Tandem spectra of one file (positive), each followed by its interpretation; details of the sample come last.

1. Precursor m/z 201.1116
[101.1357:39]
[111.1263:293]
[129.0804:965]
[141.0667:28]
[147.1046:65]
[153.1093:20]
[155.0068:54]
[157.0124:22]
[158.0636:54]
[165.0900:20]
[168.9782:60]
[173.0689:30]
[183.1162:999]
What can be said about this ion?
Best ion formula, uncertain: C10H17O4+. A better scan would help confirm this. Much of the strong signal is not assigned to this ion. RT 7.6 min.

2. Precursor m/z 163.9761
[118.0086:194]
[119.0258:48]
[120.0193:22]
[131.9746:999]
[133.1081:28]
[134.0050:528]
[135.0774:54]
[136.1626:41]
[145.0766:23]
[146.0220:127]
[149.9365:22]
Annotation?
Reads as inorganic or metal-containing ion. A better scan would help confirm this. (p = 0.72). RT 7.6 min.

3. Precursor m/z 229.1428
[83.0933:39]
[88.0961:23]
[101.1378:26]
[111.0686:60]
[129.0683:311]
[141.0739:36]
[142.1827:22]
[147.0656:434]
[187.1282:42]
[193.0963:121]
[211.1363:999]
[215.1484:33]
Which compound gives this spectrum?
Best ion formula, uncertain: C12H21O4+. A better scan would help confirm this. Much of the strong signal is not assigned to this ion. RT 7.6 min.

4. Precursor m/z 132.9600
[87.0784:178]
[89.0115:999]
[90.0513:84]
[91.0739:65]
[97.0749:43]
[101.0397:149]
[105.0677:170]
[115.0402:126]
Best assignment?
Reads as inorganic or metal-containing ion. A better scan would help confirm this. (p = 0.78). RT 7.6 min.

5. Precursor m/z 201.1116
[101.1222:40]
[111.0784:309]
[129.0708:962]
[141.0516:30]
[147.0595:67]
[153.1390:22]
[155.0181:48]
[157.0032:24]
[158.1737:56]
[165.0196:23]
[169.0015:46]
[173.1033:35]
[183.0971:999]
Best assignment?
Best ion formula, uncertain: C10H17O4+. A better scan would help confirm this. RT 7.6 min.

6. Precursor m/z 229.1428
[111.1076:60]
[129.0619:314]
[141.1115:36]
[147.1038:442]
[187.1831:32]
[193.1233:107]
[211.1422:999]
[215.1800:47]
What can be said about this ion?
Best ion formula, uncertain: C12H21O4+. A better scan would help confirm this. Much of the strong signal is not assigned to this ion. RT 7.6 min.

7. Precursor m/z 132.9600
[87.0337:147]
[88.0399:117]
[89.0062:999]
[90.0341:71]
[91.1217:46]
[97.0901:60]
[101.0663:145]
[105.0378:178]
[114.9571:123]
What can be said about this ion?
Reads as inorganic or metal-containing ion. A better scan would help confirm this. (p = 0.78). RT 7.6 min.

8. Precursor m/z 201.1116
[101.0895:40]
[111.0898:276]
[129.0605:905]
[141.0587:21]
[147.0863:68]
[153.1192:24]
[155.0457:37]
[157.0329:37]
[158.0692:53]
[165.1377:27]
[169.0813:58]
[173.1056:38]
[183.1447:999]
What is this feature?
Best ion formula, uncertain: C10H17O4+. A better scan would help confirm this. Much of the strong signal is not assigned to this ion. RT 7.6 min.

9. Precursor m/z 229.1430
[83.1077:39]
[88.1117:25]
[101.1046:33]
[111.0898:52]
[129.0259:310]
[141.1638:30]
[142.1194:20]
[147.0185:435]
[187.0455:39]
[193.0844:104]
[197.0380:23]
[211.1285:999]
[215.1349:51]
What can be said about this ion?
The ion is C12H21O4+. A better scan would help confirm this. RT 7.6 min.

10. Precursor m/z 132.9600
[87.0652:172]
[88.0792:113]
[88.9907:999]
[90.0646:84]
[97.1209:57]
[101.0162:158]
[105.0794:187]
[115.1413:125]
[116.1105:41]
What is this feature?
Reads as inorganic or metal-containing ion. A better scan would help confirm this. (p = 0.78). RT 7.6 min.

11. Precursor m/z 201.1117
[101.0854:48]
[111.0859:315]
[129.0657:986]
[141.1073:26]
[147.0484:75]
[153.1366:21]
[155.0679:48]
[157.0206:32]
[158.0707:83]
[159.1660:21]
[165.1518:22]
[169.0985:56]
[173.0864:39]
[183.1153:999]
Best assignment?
Best ion formula, uncertain: C10H17O4+. A better scan would help confirm this. Much of the strong signal is not assigned to this ion. RT 7.6 min.

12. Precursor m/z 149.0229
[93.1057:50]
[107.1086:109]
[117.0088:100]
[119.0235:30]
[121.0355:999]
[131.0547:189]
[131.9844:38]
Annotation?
Best ion formula, uncertain: C8H5O3+. A better scan would help confirm this. Much of the strong signal is not assigned to this ion. RT 7.6 min.

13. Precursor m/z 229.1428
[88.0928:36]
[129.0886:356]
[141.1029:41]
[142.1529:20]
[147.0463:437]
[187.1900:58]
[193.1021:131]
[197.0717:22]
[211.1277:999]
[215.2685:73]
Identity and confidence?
Best ion formula, uncertain: C12H21O4+. A better scan would help confirm this. Much of the strong signal is not assigned to this ion. RT 7.6 min.

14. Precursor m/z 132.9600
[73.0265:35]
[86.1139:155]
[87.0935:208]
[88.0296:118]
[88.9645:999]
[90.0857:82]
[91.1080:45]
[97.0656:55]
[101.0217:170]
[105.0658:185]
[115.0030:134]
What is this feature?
Reads as inorganic or metal-containing ion. A better scan would help confirm this. (p = 0.78). RT 7.6 min.

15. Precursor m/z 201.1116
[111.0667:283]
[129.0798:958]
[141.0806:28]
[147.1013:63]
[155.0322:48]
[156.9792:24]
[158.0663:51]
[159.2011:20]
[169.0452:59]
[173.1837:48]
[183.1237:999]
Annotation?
Best ion formula, uncertain: C10H17O4+. A better scan would help confirm this. Much of the strong signal is not assigned to this ion. RT 7.6 min.

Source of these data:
Organism: Homo sapiens
Mass spectrometer: LTQ Orbitrap Velos (Thermo Scientific)
Material: maternal plasma
Project: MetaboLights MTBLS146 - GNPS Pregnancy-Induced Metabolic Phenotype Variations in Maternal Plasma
